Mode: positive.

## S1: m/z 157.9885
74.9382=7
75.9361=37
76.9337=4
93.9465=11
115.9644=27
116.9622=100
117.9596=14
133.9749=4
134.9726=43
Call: Reads as inorganic or metal-containing ion. Estimated probability 0.80. tR 17 s.

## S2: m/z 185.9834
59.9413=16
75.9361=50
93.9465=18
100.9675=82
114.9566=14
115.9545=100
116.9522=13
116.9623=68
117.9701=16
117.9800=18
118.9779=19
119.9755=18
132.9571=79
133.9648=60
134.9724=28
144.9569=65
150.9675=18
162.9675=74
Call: Reads as inorganic or metal-containing ion. Estimated probability 0.80. tR 18 s.

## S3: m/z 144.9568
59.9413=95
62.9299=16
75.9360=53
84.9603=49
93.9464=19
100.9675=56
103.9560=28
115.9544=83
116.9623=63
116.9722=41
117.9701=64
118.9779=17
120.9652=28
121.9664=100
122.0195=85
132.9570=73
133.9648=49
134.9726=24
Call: Mass differences fit CO to 116.9623, CO2 to 100.9675. No formula scored well. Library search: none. tR 18 s.

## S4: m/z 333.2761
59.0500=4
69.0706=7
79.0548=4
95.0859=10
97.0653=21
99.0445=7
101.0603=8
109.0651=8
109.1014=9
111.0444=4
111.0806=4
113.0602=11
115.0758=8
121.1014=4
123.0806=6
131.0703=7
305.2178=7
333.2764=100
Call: Fragments with one fitting formula: 131.0703 C6H11O3+, 121.1014 C9H13+, 115.0758 C6H11O2+, 113.0602 C6H9O2+, 111.0806 C7H11O+, 111.0444 C6H7O2+, 109.1014 C8H13+, 109.0651 C7H9O+, 101.0603 C5H9O2+, 99.0445 C5H7O2+, 97.0653 C6H9O+, 95.0859 C7H11+, 79.0548 C6H7+. No formula scored well. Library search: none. tR 18 s.

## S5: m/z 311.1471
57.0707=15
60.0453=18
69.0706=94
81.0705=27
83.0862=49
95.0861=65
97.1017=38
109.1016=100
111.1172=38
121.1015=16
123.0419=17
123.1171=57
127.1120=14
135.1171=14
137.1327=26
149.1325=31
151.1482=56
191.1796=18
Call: C14H24NaO6+; most likely C14H24O6 as [M+Na]+. No structure assigned. Estimated probability 0.73. tR 19 s.
Fragment ions: m/z 57.0707 C4H9+; m/z 69.0706 C5H9+; m/z 81.0705 C6H9+; m/z 83.0862 C6H11+; m/z 95.0861 C7H11+; m/z 97.1017 C7H13+; m/z 109.1016 C8H13+; m/z 111.1172 C8H15+; m/z 121.1015 C9H13+; m/z 123.0419 C5H8NaO2+; m/z 123.1171 C9H15+; m/z 127.1120 C8H15O+; m/z 135.1171 C10H15+; m/z 137.1327 C10H17+; m/z 149.1325 C11H17+; m/z 151.1482 C11H19+

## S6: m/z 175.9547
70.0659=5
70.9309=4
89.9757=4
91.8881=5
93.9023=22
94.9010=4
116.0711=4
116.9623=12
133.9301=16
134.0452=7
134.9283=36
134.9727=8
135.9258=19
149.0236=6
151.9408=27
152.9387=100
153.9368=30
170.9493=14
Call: Reads as inorganic or metal-containing ion. Estimated probability 0.80. tR 19 s.

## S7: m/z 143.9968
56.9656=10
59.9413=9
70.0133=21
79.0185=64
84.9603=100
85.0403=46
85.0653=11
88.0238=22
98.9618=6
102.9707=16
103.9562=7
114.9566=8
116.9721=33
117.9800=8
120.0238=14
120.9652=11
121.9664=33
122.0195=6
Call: Fragments with one fitting formula: 79.0185 C5H3O+. No formula scored well. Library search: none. tR 20 s.

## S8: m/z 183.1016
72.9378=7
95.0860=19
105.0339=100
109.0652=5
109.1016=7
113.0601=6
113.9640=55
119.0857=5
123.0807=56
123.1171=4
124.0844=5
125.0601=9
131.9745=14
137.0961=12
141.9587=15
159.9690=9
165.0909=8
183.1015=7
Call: C10H15O3+; most likely C10H14O3 as [M+H]+. No structure assigned. Estimated probability 0.75. tR 22 s.
Fragment ions: m/z 95.0860 C7H11+; m/z 105.0339 C7H5O+; m/z 109.0652 C7H9O+; m/z 109.1016 C8H13+; m/z 113.0601 C6H9O2+; m/z 119.0857 C9H11+; m/z 125.0601 C7H9O2+; m/z 137.0961 C9H13O+; m/z 165.0909 C10H13O2+; m/z 183.1015 C10H15O3+ precursor

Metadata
Acquired on: Q Exactive
Run type: blank
Method: C18 RP-UHPLC, positive LC-MS/MS, Q Exactive
Project: SEED - Hyperbaric Follow-Up Nov 2020
